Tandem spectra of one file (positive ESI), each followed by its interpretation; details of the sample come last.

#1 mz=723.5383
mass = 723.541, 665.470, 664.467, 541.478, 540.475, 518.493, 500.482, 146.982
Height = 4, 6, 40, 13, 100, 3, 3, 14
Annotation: Tentatively the lipid SM 34:2;O2 (C39H77N2O6P, [M+Na]+). RT = 16.2 min.
Assigned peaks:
- 723.541 C39H77N2NaO6P+ precursor
- 664.467 C36H68NNaO6P+ loss of C3H9N
- 146.982 C2H5NaO4P+

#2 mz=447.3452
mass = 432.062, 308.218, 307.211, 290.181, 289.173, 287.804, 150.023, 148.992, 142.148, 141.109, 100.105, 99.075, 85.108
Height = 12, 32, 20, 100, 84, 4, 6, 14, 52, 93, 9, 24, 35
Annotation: Ion formula probably C28H47O4+. This scan alone may not settle the call. Some main peaks are unassigned, so the spectrum may be mixed. RT = 16.3 min

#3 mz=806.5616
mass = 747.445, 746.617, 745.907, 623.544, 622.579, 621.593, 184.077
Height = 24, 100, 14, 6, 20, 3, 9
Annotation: Ion formula probably C46H81NO8P+. This scan alone may not settle the call. Some main peaks are unassigned, so the spectrum may be mixed. RT = 17.4 min

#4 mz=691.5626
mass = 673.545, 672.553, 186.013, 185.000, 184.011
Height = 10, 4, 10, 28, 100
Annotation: Reads as inorganic or metal-containing ion. This scan alone may not settle the call. RT = 17.0 min

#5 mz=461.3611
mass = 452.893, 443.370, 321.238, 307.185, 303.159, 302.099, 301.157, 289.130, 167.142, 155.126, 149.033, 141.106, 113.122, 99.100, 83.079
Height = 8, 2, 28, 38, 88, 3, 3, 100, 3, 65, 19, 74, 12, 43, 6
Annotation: Ion formula probably C29H49O4+. This scan alone may not settle the call. Some main peaks are unassigned, so the spectrum may be mixed. RT = 16.7 min

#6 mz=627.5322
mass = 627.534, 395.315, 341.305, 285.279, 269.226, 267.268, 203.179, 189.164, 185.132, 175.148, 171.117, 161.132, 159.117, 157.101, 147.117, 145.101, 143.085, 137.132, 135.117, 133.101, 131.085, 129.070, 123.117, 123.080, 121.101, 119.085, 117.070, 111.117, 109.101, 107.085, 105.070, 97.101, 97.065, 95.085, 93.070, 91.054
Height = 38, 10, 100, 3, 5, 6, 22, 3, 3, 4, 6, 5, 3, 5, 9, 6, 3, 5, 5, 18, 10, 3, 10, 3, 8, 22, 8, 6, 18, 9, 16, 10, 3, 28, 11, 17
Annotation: Ion formula probably C41H71O4+. RT = 17.1 min.
Assigned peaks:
- 627.534 C41H71O4+ precursor
- 395.315 C24H43O4+
- 341.305 C21H41O3+
- 269.226 C20H29+
- 267.268 C18H35O+
- 203.179 C15H23+
- 171.117 C13H15+
- 161.132 C12H17+
- 157.101 C12H13+
- 147.117 C11H15+
- 145.101 C11H13+
- 137.132 C10H17+
- 135.117 C10H15+
- 133.101 C10H13+
- 131.085 C10H11+
- 123.117 C9H15+
- 121.101 C9H13+
- 119.085 C9H11+
- 117.070 C9H9+
- 111.117 C8H15+
- 109.101 C8H13+
- 107.085 C8H11+
- 105.070 C8H9+
- 97.101 C7H13+
- 95.085 C7H11+
- 93.070 C7H9+
- 91.054 C7H7+

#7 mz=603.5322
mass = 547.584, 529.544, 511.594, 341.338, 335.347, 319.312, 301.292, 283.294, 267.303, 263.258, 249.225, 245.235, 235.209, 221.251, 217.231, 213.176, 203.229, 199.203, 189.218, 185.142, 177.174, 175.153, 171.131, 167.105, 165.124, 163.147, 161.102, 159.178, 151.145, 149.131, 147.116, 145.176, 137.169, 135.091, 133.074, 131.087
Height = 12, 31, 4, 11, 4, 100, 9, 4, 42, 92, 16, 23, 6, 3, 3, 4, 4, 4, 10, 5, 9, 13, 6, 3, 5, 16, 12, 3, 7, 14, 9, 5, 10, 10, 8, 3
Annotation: Ion formula probably C39H71O4+. This scan alone may not settle the call. Some main peaks are unassigned, so the spectrum may be mixed. RT = 17.2 min

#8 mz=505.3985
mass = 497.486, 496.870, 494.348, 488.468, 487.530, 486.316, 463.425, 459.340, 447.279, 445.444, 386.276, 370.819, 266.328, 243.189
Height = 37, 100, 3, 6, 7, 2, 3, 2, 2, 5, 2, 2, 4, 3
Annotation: Ion formula probably C30H53N2O4+. This scan alone may not settle the call. Some main peaks are unassigned, so the spectrum may be mixed. RT = 16.9 min

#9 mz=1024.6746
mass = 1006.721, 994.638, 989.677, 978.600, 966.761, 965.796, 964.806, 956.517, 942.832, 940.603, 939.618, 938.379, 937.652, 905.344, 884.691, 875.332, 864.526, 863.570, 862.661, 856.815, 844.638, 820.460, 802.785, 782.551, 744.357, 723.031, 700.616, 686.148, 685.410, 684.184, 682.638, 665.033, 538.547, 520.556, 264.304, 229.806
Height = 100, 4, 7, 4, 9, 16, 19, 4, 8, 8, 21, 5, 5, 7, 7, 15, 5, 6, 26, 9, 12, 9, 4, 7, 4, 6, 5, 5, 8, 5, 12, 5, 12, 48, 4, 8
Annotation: Ion formula probably C52H98NO18+. This scan alone may not settle the call. Some main peaks are unassigned, so the spectrum may be mixed. RT = 17.7 min

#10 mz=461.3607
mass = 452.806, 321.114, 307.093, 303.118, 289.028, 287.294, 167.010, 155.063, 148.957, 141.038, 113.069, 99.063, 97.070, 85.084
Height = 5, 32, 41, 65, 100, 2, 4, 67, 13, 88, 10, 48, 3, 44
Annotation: Ion formula probably C29H49O4+. This scan alone may not settle the call. Some main peaks are unassigned, so the spectrum may be mixed. RT = 16.3 min

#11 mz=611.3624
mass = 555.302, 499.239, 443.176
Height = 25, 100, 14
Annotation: Ion formula probably C40H52O3P+. Class: Benzene and substituted derivatives. RT = 16.3 min.
Structure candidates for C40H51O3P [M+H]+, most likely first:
- CC(C)(C)c1ccc(OP(Oc2ccc(-c3ccccc3)cc2)Oc2ccc(C(C)(C)C)cc2C(C)(C)C)c(C(C)(C)C)c1 (in silico) (0.10)
- none of these (0.90)
Assigned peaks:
- 555.302 C36H44O3P+ loss of C4H8
- 499.239 C32H36O3P+ loss of C8H16
- 443.176 C28H28O3P+ loss of C12H24

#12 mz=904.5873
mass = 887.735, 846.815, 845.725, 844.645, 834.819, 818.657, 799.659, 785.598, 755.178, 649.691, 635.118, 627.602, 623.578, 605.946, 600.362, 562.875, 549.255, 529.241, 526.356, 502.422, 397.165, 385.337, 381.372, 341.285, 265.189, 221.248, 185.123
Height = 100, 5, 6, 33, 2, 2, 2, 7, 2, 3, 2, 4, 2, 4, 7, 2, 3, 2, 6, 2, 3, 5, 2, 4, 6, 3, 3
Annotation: Ion formula probably C47H87NO13P+. Some main peaks are unassigned, so the spectrum may be mixed. RT = 17.0 min

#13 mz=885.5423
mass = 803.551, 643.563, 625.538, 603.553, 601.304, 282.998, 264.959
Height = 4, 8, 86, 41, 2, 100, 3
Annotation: C45H83NaO13P+; most likely C45H83O13P as [M+Na]+. No structure assigned. Class: Glycerophospholipids. This scan alone may not settle the call. RT = 17.2 min

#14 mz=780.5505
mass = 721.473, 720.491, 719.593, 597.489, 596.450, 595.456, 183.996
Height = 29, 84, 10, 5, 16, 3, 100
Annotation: Tentatively the lipid PC 36:5 (C44H78NO8P, [M+H]+). This scan alone may not settle the call. RT = 16.9 min.
Assigned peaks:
- 720.491 C41H71NO7P+ loss of C3H8O
- 597.489 C39H65O4+ loss of C5H14NO4P

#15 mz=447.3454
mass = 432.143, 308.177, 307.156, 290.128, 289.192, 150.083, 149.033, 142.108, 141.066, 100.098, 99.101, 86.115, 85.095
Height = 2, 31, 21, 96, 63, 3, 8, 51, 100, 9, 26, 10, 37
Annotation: Ion formula probably C28H47O4+. This scan alone may not settle the call. Some main peaks are unassigned, so the spectrum may be mixed. RT = 17.8 min

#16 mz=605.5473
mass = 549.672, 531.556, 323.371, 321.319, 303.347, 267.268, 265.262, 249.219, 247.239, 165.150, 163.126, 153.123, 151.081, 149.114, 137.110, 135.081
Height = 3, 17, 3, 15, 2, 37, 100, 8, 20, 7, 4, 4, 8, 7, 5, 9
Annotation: Ion formula probably C39H73O4+. RT = 18.6 min

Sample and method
Organism: Homo sapiens
MS platform: LTQ Velos ETD
Clinical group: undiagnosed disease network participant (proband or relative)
Method: LC-MS/MS lipidomics positive mode
Material: blood plasma
Project: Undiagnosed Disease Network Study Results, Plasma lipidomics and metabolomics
